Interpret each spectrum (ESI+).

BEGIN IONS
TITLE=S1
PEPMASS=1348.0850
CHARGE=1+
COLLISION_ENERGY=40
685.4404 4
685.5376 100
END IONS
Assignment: Tentative composition C82H148NaO12+. This ion alone may not settle the call. Much of the strong signal is not assigned to this ion. Retention 13.9 min.

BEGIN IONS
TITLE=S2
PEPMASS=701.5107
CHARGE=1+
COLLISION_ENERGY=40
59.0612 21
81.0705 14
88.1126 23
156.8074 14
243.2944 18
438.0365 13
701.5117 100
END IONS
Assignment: Tentative composition C41H74KO6+. This ion alone may not settle the call. Retention 13.9 min.

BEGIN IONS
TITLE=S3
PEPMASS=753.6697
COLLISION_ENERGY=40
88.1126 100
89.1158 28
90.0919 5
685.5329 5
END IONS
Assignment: Tentative composition C45H89N2O6+. This ion alone may not settle the call. Retention 13.9 min.

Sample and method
Source: Mus musculus
MS platform: Thermo Q Exactive Plus Orbitrap
Time: 2 weeks post-surgery
Material: heart
Genotype: Fgf21 floxed control (wild type)
Method: positive ion mode, reversed phase C18
Treatment: sham surgery (control)
Dataset: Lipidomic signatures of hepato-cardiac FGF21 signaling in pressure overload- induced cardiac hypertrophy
